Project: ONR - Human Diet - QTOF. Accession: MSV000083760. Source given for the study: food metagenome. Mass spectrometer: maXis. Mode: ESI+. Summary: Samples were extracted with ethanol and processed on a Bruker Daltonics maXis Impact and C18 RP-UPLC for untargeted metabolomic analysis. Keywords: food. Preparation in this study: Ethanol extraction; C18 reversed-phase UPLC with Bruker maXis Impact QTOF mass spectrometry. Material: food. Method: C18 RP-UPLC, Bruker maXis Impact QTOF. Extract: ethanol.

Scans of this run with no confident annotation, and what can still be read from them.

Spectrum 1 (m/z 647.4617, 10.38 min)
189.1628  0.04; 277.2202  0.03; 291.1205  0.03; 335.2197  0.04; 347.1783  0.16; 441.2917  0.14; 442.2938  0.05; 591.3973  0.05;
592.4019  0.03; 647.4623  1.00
Tentative composition C42H64O3P+. A better scan would help confirm this.

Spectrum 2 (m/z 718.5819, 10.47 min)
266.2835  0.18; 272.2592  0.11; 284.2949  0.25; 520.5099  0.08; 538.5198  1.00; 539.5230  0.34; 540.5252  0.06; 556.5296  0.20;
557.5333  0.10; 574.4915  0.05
Probably HexCer 34:0;O3, C40H79NO9, as [M+H]+.
Fragment ions: 272.2592 C16H34NO2+ | 284.2949 C18H38NO+ | 520.5099 C34H66NO2+ (loss of C6H14O7) | 538.5198 C34H68NO3+ (loss of C6H12O6)

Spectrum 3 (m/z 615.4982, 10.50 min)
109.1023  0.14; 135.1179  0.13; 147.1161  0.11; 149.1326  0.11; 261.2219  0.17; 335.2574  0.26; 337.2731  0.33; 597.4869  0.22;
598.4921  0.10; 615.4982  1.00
The ion is C39H67O5+.

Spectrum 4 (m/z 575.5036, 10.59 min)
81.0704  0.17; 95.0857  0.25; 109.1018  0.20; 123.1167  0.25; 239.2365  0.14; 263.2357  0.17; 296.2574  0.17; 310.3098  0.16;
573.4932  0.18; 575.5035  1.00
The ion is C37H67O4+.

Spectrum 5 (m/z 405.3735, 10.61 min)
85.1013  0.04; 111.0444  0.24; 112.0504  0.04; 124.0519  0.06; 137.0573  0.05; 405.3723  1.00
Tentatively 5-henicosylbenzene-1,3-diol, CCCCCCCCCCCCCCCCCCCCCc1cc(O)cc(O)c1 or a related isomer (C27H48O2, [M+H]+). A better scan would help confirm this.
Fragment ions: 85.1013 C6H13+ | 111.0444 C6H7O2+ | 124.0519 C7H8O2+• | 405.3723 precursor
Chance of each structure for C27H48O2 [M+H]+: 5-henicosylbenzene-1,3-diol, CCCCCCCCCCCCCCCCCCCCCc1cc(O)cc(O)c1, p=68% | other, p=32%

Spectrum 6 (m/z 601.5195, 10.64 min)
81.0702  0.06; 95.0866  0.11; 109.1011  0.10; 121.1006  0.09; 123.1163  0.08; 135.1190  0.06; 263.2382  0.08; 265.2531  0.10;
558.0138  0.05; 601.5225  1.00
Tentative composition C39H69O4+. A better scan would help confirm this.
Fragment ions: 81.0702 C6H9+ | 95.0866 C7H11+ | 109.1011 C8H13+ | 121.1006 C9H13+ | 123.1163 C9H15+ | 263.2382 C18H31O+ | 265.2531 C18H33O+

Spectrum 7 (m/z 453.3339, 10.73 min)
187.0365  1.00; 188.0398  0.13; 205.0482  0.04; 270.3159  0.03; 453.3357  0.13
Tentative composition C28H46NaO3+.
Fragment ions: 187.0365 C9H8NaO3+ | 453.3357 precursor
Chance of each structure for C28H46O3 [M+Na]+: Cc1c(O)cc2c(c1C=O)OC(C)(CCCC(C)CCCC(C)CCCC(C)C)CC2, p=11% | Cc1cc(O)c(C=O)c2c1OC(C)(CCCC(C)CCCC(C)CCCC(C)C)CC2, p=10% | CC(=O)c1c(O)ccc2c1OC(C)(CCCC(C)CCCC(C)CCCC(C)C)CC2, p=6% | CC(=O)c1cc2c(cc1O)OC(C)(CCCC(C)CCCC(C)CCCC(C)C)CC2, p=4% | other, p=69%

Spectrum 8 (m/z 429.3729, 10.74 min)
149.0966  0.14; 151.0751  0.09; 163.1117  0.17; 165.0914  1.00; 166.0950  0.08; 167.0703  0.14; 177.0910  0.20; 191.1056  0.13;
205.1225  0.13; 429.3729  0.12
Tentative composition C29H49O2+.
Fragment ions: 149.0966 C10H13O+ | 151.0751 C9H11O2+ | 163.1117 C11H15O+ | 165.0914 C10H13O2+ | 177.0910 C11H13O2+ | 205.1225 C13H17O2+ | 429.3729 precursor
Chance of each structure: Cc1c(C)c2c(c(C)c1O)C=CC(C)(CCCC(C)CCCC(C)CCCC(C)C)O2 as [M+H]+, p=30% | Tocopherylquinone, CC1=C(C)C(=O)C(CCC(C)(O)CCCC(C)CCCC(C)CCCC(C)C)=C(C)C1=O as [M+H-H2O]+, p=7% | other, p=63%

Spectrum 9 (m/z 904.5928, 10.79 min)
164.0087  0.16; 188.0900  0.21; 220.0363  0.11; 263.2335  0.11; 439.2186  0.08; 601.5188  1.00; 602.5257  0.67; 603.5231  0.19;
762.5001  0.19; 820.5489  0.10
The ion is C47H87NO13P+.

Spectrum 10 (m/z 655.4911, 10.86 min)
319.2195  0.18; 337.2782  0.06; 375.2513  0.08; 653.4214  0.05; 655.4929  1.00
Tentative composition C39H68NaO6+. A better scan would help confirm this.

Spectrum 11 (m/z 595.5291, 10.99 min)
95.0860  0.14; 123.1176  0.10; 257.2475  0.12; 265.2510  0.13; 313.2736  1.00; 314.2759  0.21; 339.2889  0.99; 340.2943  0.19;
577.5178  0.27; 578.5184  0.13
Tentative composition C37H71O5+.

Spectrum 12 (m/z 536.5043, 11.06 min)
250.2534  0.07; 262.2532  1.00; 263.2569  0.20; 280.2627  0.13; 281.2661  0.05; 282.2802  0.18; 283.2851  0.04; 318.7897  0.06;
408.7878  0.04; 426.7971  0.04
Tentatively the lipid Cer 34:2;O2 (C34H65NO3, [M+H]+). Another ion of the same compound would help confirm this.
Fragment ions: 250.2534 C17H32N+ | 262.2532 C18H32N+ | 282.2802 C18H36NO+

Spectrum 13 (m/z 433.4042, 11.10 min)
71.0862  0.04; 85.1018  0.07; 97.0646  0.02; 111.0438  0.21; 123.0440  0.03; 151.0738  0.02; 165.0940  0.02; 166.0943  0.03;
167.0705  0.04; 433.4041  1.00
Tentatively 5-Tricosyl-1,3-benzenediol, CCCCCCCCCCCCCCCCCCCCCCCc1cc(O)cc(O)c1 or a related isomer (C29H52O2, [M+H]+). Likely class: Phenols.
Fragment ions: 71.0862 C5H11+ | 85.1018 C6H13+ | 97.0646 C6H9O+ | 111.0438 C6H7O2+ | 123.0440 C7H7O2+ | 433.4041 precursor
Chance of each structure for C29H52O2 [M+H]+: 5-Tricosyl-1,3-benzenediol, CCCCCCCCCCCCCCCCCCCCCCCc1cc(O)cc(O)c1, p=62% | 4-tricosylbenzene-1,3-diol, CCCCCCCCCCCCCCCCCCCCCCCc1ccc(O)cc1O, p=9% | other, p=29%

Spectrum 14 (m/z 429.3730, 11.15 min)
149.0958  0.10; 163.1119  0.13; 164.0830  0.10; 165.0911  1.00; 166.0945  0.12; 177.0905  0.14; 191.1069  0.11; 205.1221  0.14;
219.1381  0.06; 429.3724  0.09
C29H49O2+; most likely C29H48O2 as [M+H]+. No structure assigned. Likely class: Prenol lipids.
Fragment ions: 149.0958 C10H13O+ | 163.1119 C11H15O+ | 165.0911 C10H13O2+ | 177.0905 C11H13O2+ | 191.1069 C12H15O2+ | 205.1221 C13H17O2+ | 219.1381 C14H19O2+ | 429.3724 precursor
Chance of each structure for C29H48O2 [M+H]+: C=C(C)CCCC(C)CCCC(C)CCCC1(C)CCc2c(C)c(O)c(C)c(C)c2O1, p=30% | C=C(C)C(CCC(C)CCCC(C)C)CCC1(C)CCc2c(C)c(O)c(C)c(C)c2O1, p=3% | other, p=67%

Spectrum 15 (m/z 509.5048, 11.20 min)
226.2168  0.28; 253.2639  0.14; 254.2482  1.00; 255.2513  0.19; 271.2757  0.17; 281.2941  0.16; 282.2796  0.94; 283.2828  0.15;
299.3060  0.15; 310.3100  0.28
Tentatively N-[2-(tetradecanoylamino)ethyl]hexadecanamide, CCCCCCCCCCCCCCCC(=O)NCCNC(=O)CCCCCCCCCCCCC or a related isomer (C32H64N2O2, [M+H]+). Likely class: Fatty Acyls.
Fragment ions: 226.2168 C14H28NO+ | 253.2639 C16H33N2+ | 254.2482 C16H32NO+ | 271.2757 C16H35N2O+ | 282.2796 C18H36NO+ | 299.3060 C18H39N2O+
Chance of each structure for C32H64N2O2 [M+H]+: N-[2-(tetradecanoylamino)ethyl]hexadecanamide, CCCCCCCCCCCCCCCC(=O)NCCNC(=O)CCCCCCCCCCCCC, p=50% | other, p=50%
